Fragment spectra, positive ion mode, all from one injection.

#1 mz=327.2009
strong (>30%): 89.0597 [C4H9O2+] 133.0862 [C6H13O3+]
medium (5-30%): 73.0287 [C3H5O2+] 98.9844 117.9439 137.8518 177.1123 [C8H17O4+] 207.0293 238.8911 283.1762 [C12H27O7+]
Assignment: [M+H]+ of C14H30O8; best candidate, uncertain: heptaethylene glycol, OCCOCCOCCOCCOCCOCCOCCO. (p = 0.62). RT 7.7 min.
Candidates for C14H30O8 [M+H]+, with the chance of each: heptaethylene glycol, OCCOCCOCCOCCOCCOCCOCCO, p=62%; none of these, p=38%

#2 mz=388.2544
strong (>30%): 89.0598 [C4H9O2+] 133.0862 [C6H13O3+]
medium (5-30%): 70.9528 134.0898 177.1122 [C8H17O4+] 221.1383 261.1232 314.7211 344.3603 371.2277 [C16H35O9+]
Assignment: [M+NH4]+ of C16H34O9; probably Octaethylene glycol, OCCOCCOCCOCCOCCOCCOCCOCCO or a near isomer. (p = 0.90). RT 8.9 min.
Candidates for C16H34O9 [M+NH4]+, with the chance of each: Octaethylene glycol, OCCOCCOCCOCCOCCOCCOCCOCCO, p=44%; none of these, p=56%

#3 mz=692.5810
strong (>30%): 357.2791 [C24H37O2+]
medium (5-30%): 81.0701 [C6H9+] 109.1014 [C8H13+] 135.1172 [C10H15+] 149.1327 [C11H17+] 247.1700 [C16H23O2+] 265.2530 [C18H33O+] 283.2635 [C18H35O2+] 339.2674 358.2830
Assignment: Likely formula C42H74O6 ([M+NH4]+, ion C42H78NO6+). (p = 0.75). RT 8.1 min.
Candidates for C42H74O6 [M+NH4]+, with the chance of each: CCCCCCC(O)CCCCCCCCCCC(=O)OC1CCC2(C)C(C1)CC(O)C1C2CCC2(C)C(C(C)CCC(=O)O)CCC12 (in silico), p=5%; CCCCCCC(O)CCCCCCCCCCC(=O)OC1CCC2(C)C(CCC3C2CC(O)C2(C)C(C(C)CCC(=O)O)CCC32)C1 (in silico), p=5%; none of these, p=90%

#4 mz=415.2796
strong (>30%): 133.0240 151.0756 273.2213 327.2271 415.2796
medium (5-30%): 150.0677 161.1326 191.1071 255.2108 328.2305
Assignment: By mass alone: 161.1326 C12H17+, 151.0756 C9H11O2+. Ranked ion formulas (unconfirmed): C23H44O2PS+ 0.41. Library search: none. RT 7.1 min.

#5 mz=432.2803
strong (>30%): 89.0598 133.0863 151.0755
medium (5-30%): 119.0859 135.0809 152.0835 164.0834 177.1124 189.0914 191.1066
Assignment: By mass alone: 151.0755 C9H11O2+, 135.0809 C9H11O+, 133.0863 C6H13O3+, 119.0859 C9H11+, 89.0598 C4H9O2+. No formula scored well. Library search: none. RT 7.5 min.

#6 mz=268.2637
strong (>30%): 69.0702 [C5H9+] 83.0857 [C6H11+] 90.9767 226.2531 [C15H32N+] 268.2636 [C17H34NO+ precursor]
medium (5-30%): 57.0704 [C4H9+] 60.0449 [C2H6NO+] 97.1013 [C7H13+] 111.1171 [C8H15+] 158.9642
Assignment: Best ion formula, uncertain: C17H34NO+. (p = 0.88). RT 8.3 min.

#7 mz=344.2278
strong (>30%): 89.0597 [C4H9O2+] 133.0863 [C6H13O3+]
medium (5-30%): 67.0557 91.8872 134.0898 135.8340 146.1620 181.0683 302.2162 327.2009 [C14H31O8+]
Assignment: Likely heptaethylene glycol, OCCOCCOCCOCCOCCOCCOCCO (C14H30O8, [M+NH4]+). This scan alone may not settle the call. (p = 0.82). RT 9.1 min.
Candidates for C14H30O8 [M+NH4]+, with the chance of each: heptaethylene glycol, OCCOCCOCCOCCOCCOCCOCCO, p=82%; none of these, p=18%

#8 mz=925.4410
strong (>30%): 109.0285 [C6H5O2+] 197.0814 [C10H13O4+]
medium (5-30%): 71.0496 [C4H7O+] 81.0337 [C5H5O+] 127.0395 [C6H7O3+] 198.0851 219.0628 [C10H12NaO4+] 299.7123 408.2397 705.1656
Assignment: Likely formula C44H70O19 ([M+Na]+, ion C44H70NaO19+). Another ion of the same compound would help confirm this. (p = 0.77). RT 7.3 min.

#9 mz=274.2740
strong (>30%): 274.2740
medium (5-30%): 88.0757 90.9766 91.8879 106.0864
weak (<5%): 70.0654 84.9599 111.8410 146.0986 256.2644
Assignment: Composition C16H36NO2+; not identified further. RT 8.3 min.

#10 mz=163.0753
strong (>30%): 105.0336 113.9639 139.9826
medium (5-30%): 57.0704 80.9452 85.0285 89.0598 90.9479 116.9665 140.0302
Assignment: Best ion formula, uncertain: C10H11O2+. May be an in-source fragment. Some main peaks are unassigned, so the spectrum may be mixed. RT 8.6 min.

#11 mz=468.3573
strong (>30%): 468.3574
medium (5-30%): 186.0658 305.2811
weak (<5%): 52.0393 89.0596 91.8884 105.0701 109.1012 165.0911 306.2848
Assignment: By mass alone: 109.1012 C8H13+, 105.0701 C8H9+, 89.0596 C4H9O2+. No formula scored well. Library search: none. RT 7.4 min.

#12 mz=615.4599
strong (>30%): 337.2350 [C18H34NaO4+]
medium (5-30%): 81.0700 [C6H9+] 235.1301 [C12H20NaO3+] 335.2196 [C18H32NaO4+] 338.2386 615.4586 [C36H64NaO6+ precursor]
weak (<5%): 69.0702 95.0856 319.2272 [C20H31O3+] 336.2233
Assignment: Best ion formula, uncertain: C36H64NaO6+. This scan alone may not settle the call. (p = 0.79). RT 7.4 min.

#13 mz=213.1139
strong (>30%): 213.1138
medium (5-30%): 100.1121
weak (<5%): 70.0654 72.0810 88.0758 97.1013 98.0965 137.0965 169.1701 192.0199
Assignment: Best ion formula, uncertain: C12H13N4+. This scan alone may not settle the call. RT 8.3 min.

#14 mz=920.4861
strong (>30%): 197.0814 [C10H13O4+]
medium (5-30%): 71.0494 [C4H7O+] 109.0286 [C6H5O2+] 127.0392 [C6H7O3+] 198.0847 267.1227 [C14H19O5+]
weak (<5%): 81.0337 97.0285 110.0319 268.1262
Assignment: Tentatively CC(C)C(=O)OCC1OC(OC2C(COC(=O)C(C)C)OC(OC(=O)C(C)C)C(OC(=O)C(C)C)C2OC(=O)C(C)C)C(OC(=O)C(C)C)C(OC(=O)C(C)C)C1OC(=O)C(C)C or a related isomer (C44H70O19, [M+NH4]+). (p = 0.51). RT 7.3 min.
Candidates for C44H70O19 [M+NH4]+, with the chance of each: CC(C)C(=O)OCC1OC(OC2(COC(=O)C(C)C)OC(COC(=O)C(C)C)C(OC(=O)C(C)C)C2OC(=O)C(C)C)C(OC(=O)C(C)C)C(OC(=O)C(C)C)C1OC(=O)C(C)C, p=24%; CC(C)C(=O)OCC1OC(OC2OC(COC(=O)C(C)C)C(OC(=O)C(C)C)C(OC(=O)C(C)C)C2OC(=O)C(C)C)C(OC(=O)C(C)C)C(OC(=O)C(C)C)C1OC(=O)C(C)C, p=11%; CC(C)C(=O)OCC1OC(OC2C(COC(=O)C(C)C)OC(OC(=O)C(C)C)C(OC(=O)C(C)C)C2OC(=O)C(C)C)C(OC(=O)C(C)C)C(OC(=O)C(C)C)C1OC(=O)C(C)C, p=10%; CCCC(=O)OCC1OC(OC2C(COC(=O)CCC)OC(OC(=O)CCC)C(OC(=O)CCC)C2OC(=O)CCC)C(OC(=O)CCC)C(OC(=O)CCC)C1OC(=O)CCC, p=6%; CCCC(=O)OCC1OC(OC2(COC(=O)CCC)OC(COC(=O)CCC)C(OC(=O)CCC)C2OC(=O)CCC)C(OC(=O)CCC)C(OC(=O)CCC)C1OC(=O)CCC, p=6%; none of these, p=43%

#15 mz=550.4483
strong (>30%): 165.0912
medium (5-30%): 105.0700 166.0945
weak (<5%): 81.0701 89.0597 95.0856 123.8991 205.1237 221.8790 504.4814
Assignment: By mass alone: 165.0912 C10H13O2+, 105.0700 C8H9+. Ranked ion formulas (unconfirmed): C33H60NO5+ 0.17. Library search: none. RT 7.2 min.

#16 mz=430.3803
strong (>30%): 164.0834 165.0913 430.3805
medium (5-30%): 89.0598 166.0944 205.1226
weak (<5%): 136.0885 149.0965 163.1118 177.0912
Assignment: By mass alone: 165.0913 C10H13O2+, 89.0598 C4H9O2+. No formula scored well. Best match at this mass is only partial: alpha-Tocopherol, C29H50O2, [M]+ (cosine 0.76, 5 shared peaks). RT 7.7 min.

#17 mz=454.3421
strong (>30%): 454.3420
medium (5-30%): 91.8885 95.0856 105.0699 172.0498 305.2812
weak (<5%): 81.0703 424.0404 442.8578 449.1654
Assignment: By mass alone: 105.0699 C8H9+, 95.0856 C7H11+, 81.0703 C6H9+. No formula scored well. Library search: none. RT 7.2 min.

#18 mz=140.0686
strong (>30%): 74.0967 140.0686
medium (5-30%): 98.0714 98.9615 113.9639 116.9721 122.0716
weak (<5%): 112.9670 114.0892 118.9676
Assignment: By mass alone: 98.0714 C4H8N3+. No formula scored well. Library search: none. RT 8.3 min.

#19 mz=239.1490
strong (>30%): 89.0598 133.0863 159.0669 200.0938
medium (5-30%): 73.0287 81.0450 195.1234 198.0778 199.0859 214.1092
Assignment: Likely formula C10H22O6 ([M+H]+, ion C10H23O6+). RT 8.1 min.

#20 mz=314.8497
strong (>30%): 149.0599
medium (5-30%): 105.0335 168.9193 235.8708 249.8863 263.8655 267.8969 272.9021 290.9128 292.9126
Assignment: Reads as inorganic or metal-containing ion. (p = 0.80). RT 8.4 min.

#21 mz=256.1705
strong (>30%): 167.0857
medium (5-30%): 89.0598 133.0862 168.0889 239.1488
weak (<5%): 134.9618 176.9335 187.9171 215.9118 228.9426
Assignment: No formula scored well. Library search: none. RT 8.7 min.

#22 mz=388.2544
strong (>30%): 89.0598 [C4H9O2+] 111.0441 [C6H7O2+] 129.0548 [C6H9O3+] 133.0863 [C6H13O3+]
medium (5-30%): 101.0598 [C5H9O2+] 147.0657 [C6H11O4+] 177.1125 [C8H17O4+] 184.9802 252.9671 371.2277 [C16H35O9+]
Assignment: [M+NH4]+ of C16H34O9; probably Octaethylene glycol, OCCOCCOCCOCCOCCOCCOCCOCCO or a near isomer. Class: Organooxygen compounds. (p = 0.77). RT 8.2 min.
Candidates for C16H34O9 [M+NH4]+, with the chance of each: Octaethylene glycol, OCCOCCOCCOCCOCCOCCOCCOCCO, p=42%; none of these, p=58%

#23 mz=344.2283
strong (>30%): 89.0598 [C4H9O2+] 90.9767 133.0862 [C6H13O3+]
medium (5-30%): 112.0996 177.1123 [C8H17O4+] 236.9073 327.2011 [C14H31O8+]
weak (<5%): 134.0894 163.0751 302.0203
Assignment: Composition C14H34NO8+; not identified further. This scan alone may not settle the call. (p = 0.96). RT 8.3 min.

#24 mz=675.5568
strong (>30%): 357.2790 [C24H37O2+]
medium (5-30%): 81.0700 [C6H9+] 91.8883 95.0856 [C7H11+] 135.1171 [C10H15+] 149.1327 [C11H17+] 265.2531 [C18H33O+] 283.2629 [C18H35O2+] 339.2686 [C24H35O+] 358.2829
Assignment: Likely formula C42H74O6 ([M+H]+, ion C42H75O6+). (p = 0.84). RT 8.1 min.
Candidates for C42H74O6 [M+H]+, with the chance of each: CCCCCCC(O)CCCCCCCCCCC(=O)OC1CCC2(C)C(CCC3C2CC(O)C2(C)C(C(C)CCC(=O)O)CCC32)C1 (in silico), p=8%; CCCCCCC(O)CCCCCCCCCCC(=O)OC1CCC2(C)C(C1)CC(O)C1C2CCC2(C)C(C(C)CCC(=O)O)CCC12 (in silico), p=6%; none of these, p=86%

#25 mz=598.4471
strong (>30%): 357.2788 [C24H37O2+]
medium (5-30%): 95.0855 [C7H11+] 147.1171 [C11H15+] 161.1325 [C12H17+] 175.1483 [C13H19+] 195.1384 [C12H19O2+] 215.1792 [C16H23+] 221.1532 [C14H21O2+] 339.2675 358.2815
Assignment: Likely formula C37H56O5 ([M+NH4]+, ion C37H60NO5+). (p = 0.73). RT 7.3 min.

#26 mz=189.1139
strong (>30%): 67.0295 [C3H3N2+] 107.0605 [C6H7N2+] 148.0872 [C8H10N3+] 149.0824 [C7H9N4+] 189.1140 [C10H13N4+ precursor]
medium (5-30%): 66.0342 [C4H4N+] 80.0497 [C5H6N+] 124.0872 [C6H10N3+] 148.9962 167.0067
Assignment: Best ion formula, uncertain: C10H13N4+. (p = 0.69). RT 7.4 min.

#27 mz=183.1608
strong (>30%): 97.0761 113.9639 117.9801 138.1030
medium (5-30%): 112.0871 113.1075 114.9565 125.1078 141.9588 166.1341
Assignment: Best ion formula, uncertain: C9H19N4+. This spectrum alone may not be enough to confirm it. RT 7.6 min.

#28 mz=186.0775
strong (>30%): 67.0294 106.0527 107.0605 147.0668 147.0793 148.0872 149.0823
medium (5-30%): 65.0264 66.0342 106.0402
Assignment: By mass alone: 107.0605 C6H7N2+, 106.0402 C5H4N3+, 66.0342 C4H4N+. No formula scored well. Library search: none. RT 7.7 min.

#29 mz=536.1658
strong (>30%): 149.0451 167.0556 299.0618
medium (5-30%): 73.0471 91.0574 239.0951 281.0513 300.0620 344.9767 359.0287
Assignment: By mass alone: 149.0451 C5H9O5+. No formula scored well. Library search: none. RT 7.4 min.

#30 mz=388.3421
strong (>30%): 101.0598 [C5H9O2+] 111.0442 [C6H7O2+] 129.0549 [C6H9O3+] 147.0655 [C6H11O4+]
medium (5-30%): 57.0704 [C4H9+] 71.0858 [C5H11+] 83.0494 [C5H7O+] 89.0597 130.0583 133.0862
Assignment: Likely Di(2-ethylhexyl) adipate, CCCCC(CC)COC(=O)CCCCC(=O)OCC(CC)CCCC (C22H42O4, [M+NH4]+). Class: Fatty Acyls. This scan alone may not settle the call. (p = 0.87). RT 7.5 min.
Candidates for C22H42O4 [M+NH4]+, with the chance of each: Di(2-ethylhexyl) adipate, CCCCC(CC)COC(=O)CCCCC(=O)OCC(CC)CCCC, p=87%; none of these, p=13%

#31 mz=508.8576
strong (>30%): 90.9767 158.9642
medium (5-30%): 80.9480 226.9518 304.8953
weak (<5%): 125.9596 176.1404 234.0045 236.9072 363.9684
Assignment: Reads as inorganic or metal-containing ion. (p = 0.80). RT 8.3 min.

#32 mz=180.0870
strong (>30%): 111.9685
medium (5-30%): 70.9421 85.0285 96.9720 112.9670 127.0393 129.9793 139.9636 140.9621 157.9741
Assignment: Likely formula C6H10O5 ([M+NH4]+, ion C6H14NO5+). Some main peaks are unassigned, so the spectrum may be mixed. RT 8.9 min.

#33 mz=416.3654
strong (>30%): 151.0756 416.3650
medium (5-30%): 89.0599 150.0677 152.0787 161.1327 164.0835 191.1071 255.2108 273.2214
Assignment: By mass alone: 161.1327 C12H17+, 151.0756 C9H11O2+, 89.0599 C4H9O2+. No formula scored well. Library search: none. RT 7.2 min.

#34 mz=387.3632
strong (>30%): 89.0598 95.0856 [C7H11+] 101.0599 109.1014 [C8H13+] 111.0443 129.0549 133.0862 135.1171 [C10H15+] 147.0653 147.1170 [C11H15+]
Assignment: Likely formula C27H46O ([M+H]+, ion C27H47O+). (p = 0.74). RT 7.6 min.
Candidates for C27H46O [M+H]+, with the chance of each: 5alpha-cholest-7-en-3beta-ol, CC(C)CCCC(C)C1CCC2C3=CCC4CC(O)CCC4(C)C3CCC21C, p=16%; CC(C)CCCC(C)C1CCC2C3CC(O)C45CC4CCC5(C)C3CCC12C, p=6%; CC(C)CCCC(C)C1CCC2C3CCC4CC(O)CCC45CC35CCC12C, p=3%; none of these, p=75%

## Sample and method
Organism: Homo sapiens
Instrument: Q Exactive
Study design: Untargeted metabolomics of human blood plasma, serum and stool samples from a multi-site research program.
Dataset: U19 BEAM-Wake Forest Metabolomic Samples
